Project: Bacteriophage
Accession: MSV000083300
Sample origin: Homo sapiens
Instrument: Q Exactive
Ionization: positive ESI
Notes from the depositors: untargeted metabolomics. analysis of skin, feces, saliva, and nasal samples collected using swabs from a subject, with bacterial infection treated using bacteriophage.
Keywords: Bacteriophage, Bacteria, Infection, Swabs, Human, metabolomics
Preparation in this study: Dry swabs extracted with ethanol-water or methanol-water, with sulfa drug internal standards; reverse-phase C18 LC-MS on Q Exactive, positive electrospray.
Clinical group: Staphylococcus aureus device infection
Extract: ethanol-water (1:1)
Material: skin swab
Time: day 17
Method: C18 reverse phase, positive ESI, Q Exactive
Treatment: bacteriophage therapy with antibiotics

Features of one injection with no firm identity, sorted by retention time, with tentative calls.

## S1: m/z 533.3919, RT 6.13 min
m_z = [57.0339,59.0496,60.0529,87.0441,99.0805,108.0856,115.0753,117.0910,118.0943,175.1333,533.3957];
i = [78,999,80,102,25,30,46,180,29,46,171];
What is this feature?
By mass alone: 117.0910 C6H13O2+, 87.0441 C4H7O2+, 59.0496 C3H7O+, 57.0339 C3H5O+.

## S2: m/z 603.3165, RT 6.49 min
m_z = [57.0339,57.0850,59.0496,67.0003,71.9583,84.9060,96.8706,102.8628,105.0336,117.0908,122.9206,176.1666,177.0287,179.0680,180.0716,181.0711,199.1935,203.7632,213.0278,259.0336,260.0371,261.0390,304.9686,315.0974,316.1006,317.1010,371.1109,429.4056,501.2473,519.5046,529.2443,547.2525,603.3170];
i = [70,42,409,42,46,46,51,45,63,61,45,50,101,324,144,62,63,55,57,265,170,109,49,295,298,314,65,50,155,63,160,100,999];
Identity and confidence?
Best ion formula, uncertain: C28H51NaO10P+. The selected precursor is its M+2 isotope peak.

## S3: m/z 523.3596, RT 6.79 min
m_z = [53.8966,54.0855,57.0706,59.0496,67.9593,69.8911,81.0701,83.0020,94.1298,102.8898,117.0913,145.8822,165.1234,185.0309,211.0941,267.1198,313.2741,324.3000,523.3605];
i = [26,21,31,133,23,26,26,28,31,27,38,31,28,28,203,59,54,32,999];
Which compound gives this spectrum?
Best ion formula, uncertain: C28H52NaO7+.
Peak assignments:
- 523.3605 = C28H52NaO7+ (precursor)
- 313.2741 = C19H37O3+
- 267.1198 = C12H20NaO5+
- 211.0941 = C9H16NaO4+
- 117.0913 = C6H13O2+
- 81.0701 = C6H9+
- 59.0496 = C3H7O+
- 57.0706 = C4H9+
